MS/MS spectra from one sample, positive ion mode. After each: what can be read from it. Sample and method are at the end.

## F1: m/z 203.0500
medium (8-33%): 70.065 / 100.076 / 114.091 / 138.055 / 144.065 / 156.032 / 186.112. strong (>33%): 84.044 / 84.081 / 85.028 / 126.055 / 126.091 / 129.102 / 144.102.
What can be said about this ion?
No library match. No formula scored well. Small ions: 144.065 C6H10NO3+, 138.055 C7H8NO2+, 126.055 C6H8NO2+, 100.076 C5H10NO+, 85.028 C4H5O2+, 84.081 C5H10N+, 84.044 C4H6NO+, 70.065 C4H8N+. Retention 0.3 min.

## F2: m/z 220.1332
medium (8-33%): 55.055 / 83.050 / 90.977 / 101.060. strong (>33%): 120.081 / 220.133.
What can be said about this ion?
Best ion formula, uncertain: C13H18NO2+. Retention 1.0 min.
Peak assignments: 55.055 C4H7+ (loss of C9H11NO2); 83.050 C5H7O+ (loss of C8H11NO); 101.060 C5H9O2+ (loss of C8H9N); 120.081 C8H10N+ (loss of C5H8O2); 220.133 precursor

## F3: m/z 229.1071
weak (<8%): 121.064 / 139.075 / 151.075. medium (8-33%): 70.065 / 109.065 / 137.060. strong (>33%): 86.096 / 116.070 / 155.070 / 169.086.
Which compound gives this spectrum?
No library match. No formula scored well. Mass differences fit C2H4O2 to 169.086. Small ions: 155.070 C8H11O3+, 109.065 C7H9O+, 86.096 C5H12N+, 70.065 C4H8N+. Retention 0.8 min.

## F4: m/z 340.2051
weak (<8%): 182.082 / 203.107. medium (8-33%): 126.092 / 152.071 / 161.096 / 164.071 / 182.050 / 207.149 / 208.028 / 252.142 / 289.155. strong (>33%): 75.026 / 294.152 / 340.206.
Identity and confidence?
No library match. Formula candidates: C17H30N3O2S+ 0.66. If right, neutral C17H29N3O2S, [M+H]+. Assuming C17H30N3O2S+: fragments: 294.152 C16H24NO2S+, 252.142 C14H22NOS+, 207.149 C12H19N2O+, 203.107 C13H15O2+, 164.071 C9H10NO2+, 161.096 C11H13O+, 152.071 C8H10NO2+, 126.092 C7H12NO+, 75.026 C3H7S+. Retention 2.9 min.

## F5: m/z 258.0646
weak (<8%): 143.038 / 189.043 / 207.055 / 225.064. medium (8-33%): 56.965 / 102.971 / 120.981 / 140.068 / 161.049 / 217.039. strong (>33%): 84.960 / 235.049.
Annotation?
Probably not a sample metabolite as such: calcium adduct ion, CaC9H16NO5+. Retention 1.9 min.

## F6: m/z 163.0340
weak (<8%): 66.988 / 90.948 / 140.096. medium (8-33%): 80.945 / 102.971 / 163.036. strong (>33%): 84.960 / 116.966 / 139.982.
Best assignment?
Likely inorganic or metal-containing ion. Retention 0.7 min.

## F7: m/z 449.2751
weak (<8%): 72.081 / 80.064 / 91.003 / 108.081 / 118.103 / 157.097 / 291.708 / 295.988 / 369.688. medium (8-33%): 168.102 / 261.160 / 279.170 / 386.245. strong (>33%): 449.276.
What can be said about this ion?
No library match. Formula candidates: C23H37N4O5+ 0.21. Small ions: 157.097 C7H13N2O2+, 108.081 C7H10N+, 72.081 C4H10N+. Retention 2.8 min.

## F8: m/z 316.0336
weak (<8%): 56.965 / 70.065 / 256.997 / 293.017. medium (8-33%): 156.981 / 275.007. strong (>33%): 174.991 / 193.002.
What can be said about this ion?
Probably not a sample metabolite as such: calcium adduct ion, CaC10H14NO8+. Retention 0.4 min.

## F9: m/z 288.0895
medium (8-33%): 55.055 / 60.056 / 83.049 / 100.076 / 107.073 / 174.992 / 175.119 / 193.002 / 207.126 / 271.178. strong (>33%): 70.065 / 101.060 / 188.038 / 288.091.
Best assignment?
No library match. Formula candidates: C12H18NO5S+ 0.44. Small ions: 101.060 C5H9O2+, 100.076 C5H10NO+, 83.049 C5H7O+, 70.065 C4H8N+, 55.055 C4H7+. Retention 0.4 min.

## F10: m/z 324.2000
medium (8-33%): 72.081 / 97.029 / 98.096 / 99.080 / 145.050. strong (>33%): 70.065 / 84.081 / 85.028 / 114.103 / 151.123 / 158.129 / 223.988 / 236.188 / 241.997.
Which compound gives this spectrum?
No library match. No formula scored well. Small ions: 151.123 C9H15N2+, 114.103 C5H12N3+, 99.080 C6H11O+, 98.096 C6H12N+, 97.029 C5H5O2+, 85.028 C4H5O2+, 84.081 C5H10N+, 72.081 C4H10N+, 70.065 C4H8N+. Retention 0.4 min.

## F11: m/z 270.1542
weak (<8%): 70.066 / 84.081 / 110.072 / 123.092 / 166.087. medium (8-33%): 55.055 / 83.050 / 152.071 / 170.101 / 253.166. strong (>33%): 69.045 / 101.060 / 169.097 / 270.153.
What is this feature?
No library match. No formula scored well. Small ions: 169.097 C8H13N2O2+, 101.060 C5H9O2+, 84.081 C5H10N+, 83.050 C5H7O+, 70.066 C4H8N+, 69.045 C3H5N2+, 55.055 C4H7+. Retention 0.5 min.

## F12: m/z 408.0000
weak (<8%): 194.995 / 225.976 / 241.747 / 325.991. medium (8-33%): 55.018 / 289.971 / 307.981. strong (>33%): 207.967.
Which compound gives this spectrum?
Likely inorganic or metal-containing ion. Retention 0.4 min.

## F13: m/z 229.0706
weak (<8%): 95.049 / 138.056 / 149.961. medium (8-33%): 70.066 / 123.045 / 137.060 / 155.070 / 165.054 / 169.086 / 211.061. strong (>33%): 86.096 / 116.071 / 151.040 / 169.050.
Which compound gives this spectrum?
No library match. No formula scored well. Mass differences fit H2O to 211.061, C2H4O2 to 169.050, C2H2O3 to 155.070. Small ions: 155.070 C8H11O3+, 138.056 C7H8NO2+, 123.045 C7H7O2+, 95.049 C6H7O+, 70.066 C4H8N+. Retention 1.0 min.

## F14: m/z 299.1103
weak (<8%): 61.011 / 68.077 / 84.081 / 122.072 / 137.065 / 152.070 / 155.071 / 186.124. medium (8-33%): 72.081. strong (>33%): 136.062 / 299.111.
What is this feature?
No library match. No formula scored well. Small ions: 155.071 C8H11O3+, 136.062 C5H6N5+, 84.081 C5H10N+, 72.081 C4H10N+. Retention 1.1 min.

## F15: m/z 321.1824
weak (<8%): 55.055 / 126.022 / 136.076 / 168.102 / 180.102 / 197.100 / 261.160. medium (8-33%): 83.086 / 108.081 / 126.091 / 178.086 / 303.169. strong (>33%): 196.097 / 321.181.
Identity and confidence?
Best ion formula, uncertain: C17H25N2O4+. Retention 3.1 min.
Peak assignments: 55.055 C4H7+; 83.086 C6H11+; 108.081 C7H10N+; 126.091 C7H12NO+ (loss of C10H13NO3); 136.076 C8H10NO+ (loss of C9H15NO3); 168.102 C9H14NO2+ (loss of C8H11NO2); 178.086 C10H12NO2+ (loss of C7H13NO2); 180.102 C10H14NO2+ (loss of C7H11NO2); 196.097 C10H14NO3+ (loss of C7H11NO); 261.160 C15H21N2O2+ (loss of C2H4O2); 303.169 C17H23N2O3+ (loss of H2O); 321.181 precursor

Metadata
Source: Rattus norvegicus
Mass spectrometer: Q Exactive
Preparation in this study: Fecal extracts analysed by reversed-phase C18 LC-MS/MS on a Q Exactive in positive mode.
Setting: chronic disruption of rhythms
Treatment: control diet
Material: feces
Dataset: ONR Primary - Rat - fecal
Tags: ONR, Stool, metabolomics, sleep, GNPS
